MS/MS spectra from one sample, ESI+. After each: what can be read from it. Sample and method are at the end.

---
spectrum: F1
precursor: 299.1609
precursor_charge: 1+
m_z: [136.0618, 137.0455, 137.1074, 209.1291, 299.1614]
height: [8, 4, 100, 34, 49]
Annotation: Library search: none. No formula scored well. Mass differences fit C6H10O5 to 137.1074. Low-mass fragments fit 137.1074 C8H13N2+, 136.0618 C5H6N5+. tR 68 s.

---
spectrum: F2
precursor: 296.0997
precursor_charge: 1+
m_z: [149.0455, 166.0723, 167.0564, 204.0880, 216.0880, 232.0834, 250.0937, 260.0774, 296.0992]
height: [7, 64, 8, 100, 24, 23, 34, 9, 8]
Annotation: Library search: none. Ranked ion formulas (unconfirmed): C11H14N5O5+ (87% of fragment height). If right, neutral C11H13N5O5, [M+H]+. If C11H14N5O5+: fragment formulas: 260.0774 C11H10N5O3+, 250.0937 C10H12N5O3+, 232.0834 C10H10N5O2+, 216.0880 C10H10N5O+, 204.0880 C9H10N5O+, 167.0564 C6H7N4O2+, 166.0723 C6H8N5O+, 149.0455 C6H5N4O+. Mass differences fit CH2O2 to 250.0937, CH2O2 + H2O to 232.0834. tR 70 s.

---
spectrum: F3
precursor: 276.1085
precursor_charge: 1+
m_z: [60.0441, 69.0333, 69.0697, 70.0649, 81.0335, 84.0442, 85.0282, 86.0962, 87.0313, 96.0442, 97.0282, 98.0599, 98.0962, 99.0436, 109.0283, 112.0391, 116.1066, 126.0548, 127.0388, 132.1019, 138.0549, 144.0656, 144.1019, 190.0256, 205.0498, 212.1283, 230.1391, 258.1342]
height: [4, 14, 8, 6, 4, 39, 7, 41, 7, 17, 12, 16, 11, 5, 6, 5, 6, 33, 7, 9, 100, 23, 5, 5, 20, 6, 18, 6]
assignment: ["C2H6NO+", "C4H5O+", "C5H9+", "C4H8N+", "C5H5O+", "C4H6NO+", "C4H5O2+", "C5H12N+", null, "C5H6NO+", "C5H5O2+", "C5H8NO+", "C6H12N+", "C5H7O2+", "C6H5O2+", "C5H6NO2+", "C6H14NO+", "C6H8NO2+", "C6H7O3+", "C6H14NO2+", "C7H8NO2+", "C6H10NO3+", "C7H14NO2+", null, "C11H9O4+ (H9NO3 lost)", null, null, null]
Annotation: [M+H-H2O]+ of C11H19NO8; a weak lead is N-Acetylmuramic Acid, CC(=O)NC1C(O)OC(CO)C(O)C1OC(C)C(=O)O or something close to it. Estimated probability 0.68. tR 71 s.
Candidates for C11H19NO8 [M+H-H2O]+, with the chance of each: 25% N-Acetylmuramic Acid, CC(=O)NC1C(O)OC(CO)C(O)C1OC(C)C(=O)O; 75% other

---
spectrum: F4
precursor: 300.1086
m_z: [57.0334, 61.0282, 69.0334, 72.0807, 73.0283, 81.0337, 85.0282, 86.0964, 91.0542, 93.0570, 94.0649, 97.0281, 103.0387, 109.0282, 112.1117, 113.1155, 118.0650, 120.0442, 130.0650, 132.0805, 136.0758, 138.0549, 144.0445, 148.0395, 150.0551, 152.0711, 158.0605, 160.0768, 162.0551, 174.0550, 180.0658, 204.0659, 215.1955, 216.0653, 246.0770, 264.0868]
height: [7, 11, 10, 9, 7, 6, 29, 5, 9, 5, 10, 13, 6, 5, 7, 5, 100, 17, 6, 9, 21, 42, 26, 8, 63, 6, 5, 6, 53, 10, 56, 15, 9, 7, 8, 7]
assignment: ["C3H5O+", "C2H5O2+", "C4H5O+", "C4H10N+", "C3H5O2+", "C5H5O+", "C4H5O2+", "C5H12N+", "C7H7+", null, "C6H8N+", "C5H5O2+", "C4H7O3+", "C6H5O2+", "C7H14N+", null, "C8H8N+", "C7H6NO+", "C9H8N+", "C9H10N+", "C8H10NO+", "C7H8NO2+", "C9H6NO+", "C8H6NO2+", "C8H8NO2+", "C8H10NO2+", "C10H8NO+", null, "C9H8NO2+", "C10H8NO2+", "C9H10NO3+", "C11H10NO3+ (C2H8O4 lost)", null, "C12H10NO3+ (CH8O4 lost)", null, "C13H14NO5+ (2 H2O lost)"]
Annotation: [M+H]+ of C13H17NO7; a weak lead is N-(4-carboxyphenyl)hexopyranosylamine, O=C(O)c1ccc(NC2OC(CO)C(O)C(O)C2O)cc1 or something close to it. Estimated probability 0.66. tR 74 s.
Candidates for C13H17NO7 [M+H]+, with the chance of each: 11% N-(4-carboxyphenyl)hexopyranosylamine, O=C(O)c1ccc(NC2OC(CO)C(O)C(O)C2O)cc1; 5% O=C(O)c1cccc(NC2OC(CO)C(O)C(O)C2O)c1; 84% other

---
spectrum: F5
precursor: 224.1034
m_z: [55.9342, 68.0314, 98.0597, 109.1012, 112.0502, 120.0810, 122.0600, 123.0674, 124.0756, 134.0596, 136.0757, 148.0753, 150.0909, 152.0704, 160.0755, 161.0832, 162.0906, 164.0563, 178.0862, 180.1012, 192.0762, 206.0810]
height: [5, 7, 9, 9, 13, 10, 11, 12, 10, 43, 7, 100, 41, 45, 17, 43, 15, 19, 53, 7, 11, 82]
assignment: [null, null, "C5H8NO+", "C8H13+", "C4H6N3O+", "C8H10N+", "C7H8NO+", "C7H9NO+•", "C7H10NO+", "C8H8NO+ (C2H6N2O2 lost)", "C8H10NO+ (C2H4N2O2 lost)", "C9H10NO+ (CH4N2O2 lost)", "C9H12NO+ (CH2N2O2 lost)", "C8H10NO2+ (C2H4N2O lost)", null, null, null, null, null, null, "C9H10N3O2+ (CH4O lost)", null]
Annotation: Ion formula probably C10H14N3O3+. A better scan would help confirm this. Estimated probability 0.73. tR 74 s.

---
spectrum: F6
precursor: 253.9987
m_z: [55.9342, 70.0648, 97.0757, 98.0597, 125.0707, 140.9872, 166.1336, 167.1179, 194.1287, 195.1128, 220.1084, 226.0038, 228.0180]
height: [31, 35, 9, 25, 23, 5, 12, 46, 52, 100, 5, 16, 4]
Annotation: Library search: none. No formula scored well. Mass differences fit CO to 226.0038. tR 74 s.

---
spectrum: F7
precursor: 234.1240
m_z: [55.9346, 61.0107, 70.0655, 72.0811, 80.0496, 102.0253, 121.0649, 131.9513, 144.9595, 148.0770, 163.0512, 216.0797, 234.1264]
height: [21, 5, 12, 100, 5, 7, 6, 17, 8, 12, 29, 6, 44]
assignment: [null, null, "C4H8N+", "C4H10N+", "C5H6N+", null, "C8H9O+", null, null, null, null, null, null]
Annotation: C12H16N3O2+; most likely C12H15N3O2 as [M+H]+. No structure assigned. A better scan would help confirm this. Estimated probability 0.88. tR 75 s.

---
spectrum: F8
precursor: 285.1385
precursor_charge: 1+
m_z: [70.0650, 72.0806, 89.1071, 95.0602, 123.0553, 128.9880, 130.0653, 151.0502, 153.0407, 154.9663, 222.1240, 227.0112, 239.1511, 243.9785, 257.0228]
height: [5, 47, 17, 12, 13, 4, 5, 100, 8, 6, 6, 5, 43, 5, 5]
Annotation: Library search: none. No formula scored well. Low-mass fragments fit 123.0553 C6H7N2O+, 95.0602 C5H7N2+, 89.1071 C4H13N2+, 72.0806 C4H10N+, 70.0650 C4H8N+. tR 75 s.

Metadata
Species: Escherichia coli
Acquired on: Orbitrap ID-X
Run details: method: Orbitrap ID-X LC-MS/MS; extract: butanol
Dataset: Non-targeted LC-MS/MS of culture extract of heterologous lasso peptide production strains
